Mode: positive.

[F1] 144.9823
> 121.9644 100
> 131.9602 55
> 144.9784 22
Likely inorganic or metal-containing ion. This scan alone may not settle the call. (p = 0.73). Retention 10.4 min.

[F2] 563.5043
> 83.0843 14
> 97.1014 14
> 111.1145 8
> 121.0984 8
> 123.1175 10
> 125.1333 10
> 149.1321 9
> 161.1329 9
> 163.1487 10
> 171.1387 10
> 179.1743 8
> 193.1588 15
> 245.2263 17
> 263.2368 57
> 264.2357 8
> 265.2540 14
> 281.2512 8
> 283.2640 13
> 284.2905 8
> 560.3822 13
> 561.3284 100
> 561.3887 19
Best ion formula, uncertain: C36H67O4+. Retention 10.3 min.

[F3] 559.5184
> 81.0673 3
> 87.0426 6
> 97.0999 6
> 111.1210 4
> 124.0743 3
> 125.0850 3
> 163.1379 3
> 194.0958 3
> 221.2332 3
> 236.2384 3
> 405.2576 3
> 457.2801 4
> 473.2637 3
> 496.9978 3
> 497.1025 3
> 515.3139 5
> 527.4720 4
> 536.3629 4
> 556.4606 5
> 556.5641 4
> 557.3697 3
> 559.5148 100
Best ion formula, uncertain: C34H68N2NaO2+. Another ion of the same compound would help confirm this. Retention 10.4 min.

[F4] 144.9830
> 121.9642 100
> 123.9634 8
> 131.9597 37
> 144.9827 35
Likely inorganic or metal-containing ion. (p = 0.80). Retention 10.3 min.

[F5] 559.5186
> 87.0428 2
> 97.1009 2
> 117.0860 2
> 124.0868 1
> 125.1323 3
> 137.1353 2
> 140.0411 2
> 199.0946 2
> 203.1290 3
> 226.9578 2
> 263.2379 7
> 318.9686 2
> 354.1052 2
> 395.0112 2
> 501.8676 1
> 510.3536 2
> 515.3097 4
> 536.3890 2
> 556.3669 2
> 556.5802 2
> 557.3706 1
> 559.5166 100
Best ion formula, uncertain: C34H68N2NaO2+. Another ion of the same compound would help confirm this. Retention 10.4 min.

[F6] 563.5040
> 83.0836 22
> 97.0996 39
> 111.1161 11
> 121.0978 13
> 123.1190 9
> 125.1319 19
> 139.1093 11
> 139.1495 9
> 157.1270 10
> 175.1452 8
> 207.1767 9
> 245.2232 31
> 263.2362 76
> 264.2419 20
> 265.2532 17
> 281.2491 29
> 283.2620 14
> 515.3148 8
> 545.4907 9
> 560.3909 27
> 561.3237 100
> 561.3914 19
Ion formula C36H67O4+; adduct and structure open. Some main peaks are unassigned, so the spectrum may be mixed. Retention 10.3 min.

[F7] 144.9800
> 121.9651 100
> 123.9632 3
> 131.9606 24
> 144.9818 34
Likely inorganic or metal-containing ion. (p = 0.80). Retention 10.3 min.

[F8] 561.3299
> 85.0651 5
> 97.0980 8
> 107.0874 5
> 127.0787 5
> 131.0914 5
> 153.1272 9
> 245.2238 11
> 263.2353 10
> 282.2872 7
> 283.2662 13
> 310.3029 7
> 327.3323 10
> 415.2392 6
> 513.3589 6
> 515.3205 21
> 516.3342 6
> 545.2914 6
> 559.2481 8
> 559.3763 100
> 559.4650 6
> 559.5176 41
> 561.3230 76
Low-mass fragments fit 153.1272 C10H17O+, 85.0651 C5H9O+. Formula: undetermined. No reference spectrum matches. Retention 10.3 min.

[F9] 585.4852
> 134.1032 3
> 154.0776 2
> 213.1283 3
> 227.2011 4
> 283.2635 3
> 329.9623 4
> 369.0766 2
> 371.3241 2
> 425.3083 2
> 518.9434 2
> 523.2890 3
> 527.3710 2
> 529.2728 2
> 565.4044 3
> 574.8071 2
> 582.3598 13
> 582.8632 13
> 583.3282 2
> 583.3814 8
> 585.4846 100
Best ion formula, uncertain: C38H65O4+. This scan alone may not settle the call. Retention 10.3 min.

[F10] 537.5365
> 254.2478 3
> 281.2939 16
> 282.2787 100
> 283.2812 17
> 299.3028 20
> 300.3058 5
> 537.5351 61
Tentatively N-[2-(hexadecanoylamino)ethyl]hexadecanamide, CCCCCCCCCCCCCCCC(=O)NCCNC(=O)CCCCCCCCCCCCCCC or a related isomer (C34H68N2O2, [M+H]+). This scan alone may not settle the call. (p = 0.63). Retention 10.4 min.
Fragment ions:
  281.2939 = C18H37N2+
  282.2787 = C18H36NO+
  537.5351 = C34H69N2O2+ (precursor)
Ranked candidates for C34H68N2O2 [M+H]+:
  63% N-[2-(hexadecanoylamino)ethyl]hexadecanamide, CCCCCCCCCCCCCCCC(=O)NCCNC(=O)CCCCCCCCCCCCCCC
  37% something else

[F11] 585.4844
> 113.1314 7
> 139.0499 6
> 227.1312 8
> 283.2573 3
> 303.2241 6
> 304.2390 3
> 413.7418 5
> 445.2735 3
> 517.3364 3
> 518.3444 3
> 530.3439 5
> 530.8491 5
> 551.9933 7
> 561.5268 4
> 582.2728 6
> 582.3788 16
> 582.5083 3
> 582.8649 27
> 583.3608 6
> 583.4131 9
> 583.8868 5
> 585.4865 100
Ion formula C36H66NaO4+; adduct and structure open. Another ion of the same compound would help confirm this. Retention 10.3 min.

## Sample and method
Organism: Homo sapiens
Acquired on: maXis impact HD
Sample: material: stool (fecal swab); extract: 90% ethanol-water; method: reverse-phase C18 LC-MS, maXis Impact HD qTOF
Project: American Gut Phase 1 - Metabolomics
Repository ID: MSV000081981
